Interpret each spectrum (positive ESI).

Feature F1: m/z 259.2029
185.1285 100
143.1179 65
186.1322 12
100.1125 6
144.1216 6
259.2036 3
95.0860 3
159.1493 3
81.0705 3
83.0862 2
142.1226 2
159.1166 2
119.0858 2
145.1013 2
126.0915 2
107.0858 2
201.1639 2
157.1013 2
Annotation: Fragments with one fitting formula: 143.1179 C7H15N2O+, 100.1125 C6H14N+. Formula: undetermined. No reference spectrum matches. tR 3.5 min.

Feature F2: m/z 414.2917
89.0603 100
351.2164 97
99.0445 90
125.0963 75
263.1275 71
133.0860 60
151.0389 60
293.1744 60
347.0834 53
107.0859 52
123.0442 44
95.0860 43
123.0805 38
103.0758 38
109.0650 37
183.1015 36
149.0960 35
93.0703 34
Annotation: Fragments with one fitting formula: 125.0963 C8H13O+, 123.0805 C8H11O+, 123.0442 C7H7O2+, 109.0650 C7H9O+, 107.0859 C8H11+, 103.0758 C5H11O2+, 99.0445 C5H7O2+, 95.0860 C7H11+, 93.0703 C7H9+, 89.0603 C4H9O2+. Often a marker: 89.0603 (polyethylene glycol unit); isomers are possible. Formula: undetermined. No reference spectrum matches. tR 3.6 min.

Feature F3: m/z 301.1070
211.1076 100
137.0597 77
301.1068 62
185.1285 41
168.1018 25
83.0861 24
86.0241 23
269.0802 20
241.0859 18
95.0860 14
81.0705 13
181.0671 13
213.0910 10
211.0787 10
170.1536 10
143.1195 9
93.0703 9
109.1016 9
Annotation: Tentative composition C17H17O5+. tR 3.6 min.

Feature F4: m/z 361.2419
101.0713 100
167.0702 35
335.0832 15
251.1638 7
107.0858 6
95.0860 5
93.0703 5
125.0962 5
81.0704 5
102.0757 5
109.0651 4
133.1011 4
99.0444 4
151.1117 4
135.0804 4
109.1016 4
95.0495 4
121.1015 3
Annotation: Fragments with one fitting formula: 107.0858 C8H11+, 101.0713 C4H9N2O+, 95.0860 C7H11+. Formula: undetermined. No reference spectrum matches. tR 3.6 min.

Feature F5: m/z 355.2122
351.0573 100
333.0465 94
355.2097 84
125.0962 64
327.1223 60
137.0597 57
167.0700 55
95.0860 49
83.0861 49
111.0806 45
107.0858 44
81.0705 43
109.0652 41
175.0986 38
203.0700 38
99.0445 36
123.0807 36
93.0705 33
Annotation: Fragments with one fitting formula: 125.0962 C8H13O+, 123.0807 C8H11O+, 111.0806 C7H11O+, 109.0652 C7H9O+, 107.0858 C8H11+, 99.0445 C5H7O2+, 95.0860 C7H11+, 93.0705 C7H9+, 83.0861 C6H11+, 81.0705 C6H9+. Formula: undetermined. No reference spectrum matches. tR 3.6 min.

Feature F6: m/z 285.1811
211.1077 100 C10H15N2O3+ (loss of C4H10O)
185.1284 39 C9H17N2O2+
86.0242 38 C3H4NO2+
168.1019 30 C9H14NO2+
83.0861 25 C6H11+
212.1111 14
98.0241 11 C4H4NO2+
229.1183 6 C10H17N2O4+ (loss of C4H8)
186.1321 4
124.1123 3
169.1054 3
81.0705 2
100.0398 2
253.0856 2
99.0445 2
95.0861 2
84.0895 2
107.0859 2
Annotation: C14H25N2O4+; most likely C14H24N2O4 as [M+H]+. No structure assigned. tR 3.6 min.

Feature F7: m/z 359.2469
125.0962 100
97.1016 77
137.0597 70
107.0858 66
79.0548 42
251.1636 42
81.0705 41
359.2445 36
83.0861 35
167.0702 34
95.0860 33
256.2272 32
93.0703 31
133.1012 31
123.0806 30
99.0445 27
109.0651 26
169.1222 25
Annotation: Fragments with one fitting formula: 125.0962 C8H13O+, 123.0806 C8H11O+, 109.0651 C7H9O+, 107.0858 C8H11+, 99.0445 C5H7O2+, 97.1016 C7H13+, 95.0860 C7H11+, 93.0703 C7H9+, 83.0861 C6H11+, 81.0705 C6H9+, 79.0548 C6H7+. Formula: undetermined. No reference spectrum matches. tR 3.7 min.

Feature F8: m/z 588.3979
89.0603 100 C4H9O2+
133.0860 63
183.1380 39 C11H19O2+
87.0446 31 C4H7O2+
103.0758 20 C5H11O2+
101.0602 20 C5H9O2+
177.1122 17
125.0963 17 C8H13O+
139.1118 16 C9H15O+
143.1069 15 C8H15O2+
99.0445 14 C5H7O2+
95.0498 12 C6H7O+
95.0860 12 C7H11+
93.0706 11 C7H9+
81.0705 11 C6H9+
107.0859 11 C8H11+
123.0806 11 C8H11O+
121.1014 10 C9H13+
Annotation: Tentative composition C27H58NO12+. This spectrum alone may not be enough to confirm it. tR 3.7 min.

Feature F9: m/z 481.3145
481.3135 100 precursor
130.0248 13
453.3180 12 C24H46NaO6+ (loss of CO)
436.2917 12
354.2134 5
137.0597 5 C8H9O2+
212.1029 5
83.0861 4 C6H11+
454.3212 4
89.0602 4
437.2928 3
229.1292 2
81.0705 2 C6H9+
133.0861 2
337.1860 2
99.0445 2 C5H7O2+
101.0601 2 C5H9O2+
87.0446 2 C4H7O2+
Annotation: Tentative composition C25H46NaO7+. This spectrum alone may not be enough to confirm it. tR 3.7 min.

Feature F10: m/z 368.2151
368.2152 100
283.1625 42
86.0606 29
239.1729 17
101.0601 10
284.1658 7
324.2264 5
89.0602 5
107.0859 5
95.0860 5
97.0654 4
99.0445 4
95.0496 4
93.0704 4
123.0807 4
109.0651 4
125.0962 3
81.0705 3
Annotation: Precursor loses CO2 to 324.2264, C5H7NO3 to 239.1729. Fragments with one fitting formula: 125.0962 C8H13O+, 123.0807 C8H11O+, 109.0651 C7H9O+, 107.0859 C8H11+, 101.0601 C5H9O2+, 99.0445 C5H7O2+, 97.0654 C6H9O+, 95.0860 C7H11+, 95.0496 C6H7O+, 93.0704 C7H9+, 89.0602 C4H9O2+, 86.0606 C4H8NO+, 81.0705 C6H9+. Formula: undetermined. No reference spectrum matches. tR 3.8 min.

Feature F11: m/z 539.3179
521.3082 100 C27H46NaO8+ (loss of H2O)
522.3113 38
479.2976 30 C25H44NaO7+ (loss of C2H4O2)
297.1192 18 C11H21O9+
89.0603 10 C4H9O2+
211.1079 9
130.0249 9
422.2032 5
523.3160 4
133.0860 4
87.0446 4 C4H7O2+
83.0861 4
212.1071 3
125.0962 3
453.3166 3
81.0705 3
298.1219 2
107.0859 2
Annotation: Tentative composition C27H48NaO9+. tR 3.8 min.

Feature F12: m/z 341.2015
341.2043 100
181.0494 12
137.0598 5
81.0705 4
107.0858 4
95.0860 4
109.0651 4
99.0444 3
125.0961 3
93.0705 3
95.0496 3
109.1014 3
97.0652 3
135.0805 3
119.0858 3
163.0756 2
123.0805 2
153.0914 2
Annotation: Fragments with one fitting formula: 125.0961 C8H13O+, 123.0805 C8H11O+, 119.0858 C9H11+, 109.1014 C8H13+, 109.0651 C7H9O+, 107.0858 C8H11+, 99.0444 C5H7O2+, 97.0652 C6H9O+, 95.0860 C7H11+, 95.0496 C6H7O+, 93.0705 C7H9+, 81.0705 C6H9+. Formula: undetermined. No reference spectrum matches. tR 3.8 min.

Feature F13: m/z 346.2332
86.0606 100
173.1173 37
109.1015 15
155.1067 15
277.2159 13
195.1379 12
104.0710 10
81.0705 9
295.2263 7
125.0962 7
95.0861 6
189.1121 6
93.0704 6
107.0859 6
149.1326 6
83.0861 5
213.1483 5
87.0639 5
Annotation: Fragments with one fitting formula: 173.1173 C9H17O3+, 155.1067 C9H15O2+, 149.1326 C11H17+, 125.0962 C8H13O+, 109.1015 C8H13+, 107.0859 C8H11+, 104.0710 C4H10NO2+, 95.0861 C7H11+, 93.0704 C7H9+, 86.0606 C4H8NO+, 83.0861 C6H11+, 81.0705 C6H9+. Tentative formulas, best first: C16H32N3O5+ (score 0.43, explains 97%). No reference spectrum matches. tR 3.8 min.

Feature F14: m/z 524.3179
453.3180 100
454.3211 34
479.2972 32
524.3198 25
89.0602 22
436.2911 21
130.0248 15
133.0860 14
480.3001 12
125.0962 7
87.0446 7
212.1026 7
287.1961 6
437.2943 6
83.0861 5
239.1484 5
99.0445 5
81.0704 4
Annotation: Precursor loses CH3NO to 479.2972. Fragments with one fitting formula: 125.0962 C8H13O+, 99.0445 C5H7O2+, 89.0602 C4H9O2+, 87.0446 C4H7O2+, 83.0861 C6H11+. Often a marker: 89.0602 (polyethylene glycol unit); isomers are possible. Formula: undetermined. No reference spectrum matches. tR 3.8 min.

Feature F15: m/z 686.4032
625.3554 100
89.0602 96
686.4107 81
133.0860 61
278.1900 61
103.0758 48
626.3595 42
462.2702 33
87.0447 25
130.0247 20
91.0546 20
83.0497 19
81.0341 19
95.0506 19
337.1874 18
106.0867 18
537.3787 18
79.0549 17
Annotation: Fragments with one fitting formula: 106.0867 C4H12NO2+, 103.0758 C5H11O2+, 91.0546 C7H7+, 89.0602 C4H9O2+, 87.0447 C4H7O2+, 83.0497 C5H7O+, 81.0341 C5H5O+, 79.0549 C6H7+. Often a marker: 91.0546 (benzyl or tropylium), 89.0602 (polyethylene glycol unit); isomers are possible. Formula: undetermined. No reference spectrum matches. tR 3.9 min.

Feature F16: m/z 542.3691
89.0602 100
133.0860 63
283.1751 58 C12H27O7+
287.1966 35
87.0446 24 C4H7O2+
177.1144 20
125.0964 18 C8H13O+
117.0913 18 C6H13O2+
213.1238 18
101.0601 18 C5H9O2+
103.0757 16 C5H11O2+
99.0445 15 C5H7O2+
107.0859 14 C8H11+
109.0652 13 C7H9O+
95.0495 12 C6H7O+
93.0703 11 C7H9+
143.1196 11
119.0858 10 C9H11+
Annotation: Tentative composition C29H52NO8+. tR 3.9 min.

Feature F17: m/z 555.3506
479.2975 100 C23H39N6O5+ (loss of C3H8O2)
480.3001 36
555.3503 24 precursor
130.0248 21 C3H4N3O3+
453.3179 11 C22H41N6O4+
212.1028 8 C9H14N3O3+
83.0861 7 C6H11+
337.1865 6 C16H25N4O4+
481.3028 5
436.2913 4 C22H38N5O4+
454.3213 4
229.1294 4
255.1085 3
537.3394 3
81.0705 3
89.0602 2
144.0403 2
493.3496 2
Annotation: Tentative composition C26H47N6O7+. This spectrum alone may not be enough to confirm it. tR 3.9 min.

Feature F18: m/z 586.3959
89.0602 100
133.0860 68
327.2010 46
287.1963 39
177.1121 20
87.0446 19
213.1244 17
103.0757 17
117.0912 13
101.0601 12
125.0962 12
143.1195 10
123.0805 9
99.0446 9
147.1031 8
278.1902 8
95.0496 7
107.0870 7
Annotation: Fragments with one fitting formula: 125.0962 C8H13O+, 123.0805 C8H11O+, 117.0912 C6H13O2+, 103.0757 C5H11O2+, 101.0601 C5H9O2+, 99.0446 C5H7O2+, 95.0496 C6H7O+, 89.0602 C4H9O2+, 87.0446 C4H7O2+. Often a marker: 89.0602 (polyethylene glycol unit); isomers are possible. Formula: undetermined. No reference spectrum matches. tR 3.9 min.

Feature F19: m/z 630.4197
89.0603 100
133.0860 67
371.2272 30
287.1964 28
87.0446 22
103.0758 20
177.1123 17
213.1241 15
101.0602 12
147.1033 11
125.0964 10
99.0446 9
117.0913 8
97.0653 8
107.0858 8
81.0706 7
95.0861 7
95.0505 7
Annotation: Fragments with one fitting formula: 125.0964 C8H13O+, 117.0913 C6H13O2+, 107.0858 C8H11+, 103.0758 C5H11O2+, 101.0602 C5H9O2+, 99.0446 C5H7O2+, 97.0653 C6H9O+, 95.0861 C7H11+, 89.0603 C4H9O2+, 87.0446 C4H7O2+, 81.0706 C6H9+. Often a marker: 89.0603 (polyethylene glycol unit); isomers are possible. Formula: undetermined. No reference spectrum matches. tR 3.9 min.

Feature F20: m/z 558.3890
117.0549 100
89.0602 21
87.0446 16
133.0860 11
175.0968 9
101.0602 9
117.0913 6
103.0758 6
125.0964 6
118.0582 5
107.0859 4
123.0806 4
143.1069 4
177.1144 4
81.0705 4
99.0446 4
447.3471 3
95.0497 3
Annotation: Fragments with one fitting formula: 125.0964 C8H13O+, 117.0913 C6H13O2+, 117.0549 C5H9O3+, 103.0758 C5H11O2+, 101.0602 C5H9O2+, 89.0602 C4H9O2+, 87.0446 C4H7O2+. Often a marker: 89.0602 (polyethylene glycol unit); isomers are possible. Formula: undetermined. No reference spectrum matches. tR 4.0 min.

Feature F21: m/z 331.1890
203.1066 100 C13H15O2+
331.1896 88 precursor
167.0703 20 C9H11O3+
143.1179 20
137.0597 19 C8H9O2+
204.1100 17
81.0704 9 C6H9+
95.0860 8 C7H11+
145.0648 8 C10H9O+
171.0807 7 C12H11O+
93.0704 7 C7H9+
285.1850 7 C19H25O2+ (loss of CH2O2)
107.0858 7 C8H11+
288.0989 7
215.1065 7 C14H15O2+
243.1716 7
227.1429 6 C16H19O+
267.1746 6 C19H23O+ (loss of CH2O2 + H2O)
Annotation: Tentatively 15-Hydroxy-7-oxodehydroabietic acid, CC(C)(O)c1ccc2c(c1)C(=O)CC1C(C)(C(=O)O)CCCC21C or a related isomer (C20H26O4, [M+H]+). tR 4.1 min.
Possible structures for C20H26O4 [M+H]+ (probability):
- 15-Hydroxy-7-oxodehydroabietic acid, CC(C)(O)c1ccc2c(c1)C(=O)CC1C(C)(C(=O)O)CCCC21C (20%)
- none of these (80%)

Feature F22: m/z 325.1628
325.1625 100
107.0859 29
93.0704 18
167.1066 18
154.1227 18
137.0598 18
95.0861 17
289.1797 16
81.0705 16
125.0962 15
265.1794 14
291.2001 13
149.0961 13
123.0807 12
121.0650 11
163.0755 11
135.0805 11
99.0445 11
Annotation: Fragments with one fitting formula: 154.1227 C9H16NO+, 149.0961 C10H13O+, 125.0962 C8H13O+, 123.0807 C8H11O+, 121.0650 C8H9O+, 107.0859 C8H11+, 99.0445 C5H7O2+, 95.0861 C7H11+, 93.0704 C7H9+, 81.0705 C6H9+. Formula: undetermined. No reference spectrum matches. tR 4.1 min.

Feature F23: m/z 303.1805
115.0393 100 C5H7O3+
153.1274 100 C10H17O+
87.0446 71 C4H7O2+
135.1169 58 C10H15+
137.0598 57 C8H9O2+
171.1380 37 C10H19O2+
107.0858 19 C8H11+
81.0704 17 C6H9+
95.0860 17 C7H11+
93.0704 17 C7H9+
97.0652 15 C6H9O+
109.1015 13 C8H13+
154.1308 11
133.0498 11 C5H9O4+
83.0862 9 C6H11+
135.0808 9
136.1202 9
111.0808 8 C7H11O+
Annotation: C15H27O6+; most likely C15H26O6 as [M+H]+. No structure assigned. tR 4.1 min.

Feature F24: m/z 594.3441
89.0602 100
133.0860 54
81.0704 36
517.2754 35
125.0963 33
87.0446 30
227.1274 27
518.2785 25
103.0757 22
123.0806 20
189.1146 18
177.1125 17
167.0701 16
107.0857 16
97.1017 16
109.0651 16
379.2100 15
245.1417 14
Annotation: Fragments with one fitting formula: 125.0963 C8H13O+, 123.0806 C8H11O+, 109.0651 C7H9O+, 107.0857 C8H11+, 103.0757 C5H11O2+, 97.1017 C7H13+, 89.0602 C4H9O2+, 87.0446 C4H7O2+, 81.0704 C6H9+. Often a marker: 89.0602 (polyethylene glycol unit); isomers are possible. Formula: undetermined. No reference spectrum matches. tR 4.1 min.

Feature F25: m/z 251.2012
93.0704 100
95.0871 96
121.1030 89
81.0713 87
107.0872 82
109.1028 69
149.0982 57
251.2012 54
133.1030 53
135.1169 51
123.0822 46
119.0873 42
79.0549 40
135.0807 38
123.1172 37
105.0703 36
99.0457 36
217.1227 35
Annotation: Tentative composition C16H27O2+. Possibly formed in the source. Some main peaks are unassigned, so the spectrum may be mixed. tR 4.1 min.

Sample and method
Source given for the study: environmental samples
Mass spectrometer: Q Exactive
Preparation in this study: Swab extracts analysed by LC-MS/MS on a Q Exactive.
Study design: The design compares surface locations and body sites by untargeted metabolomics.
Area: back
Material: car surface swab
Study: MS Human habitat Group 3
MassIVE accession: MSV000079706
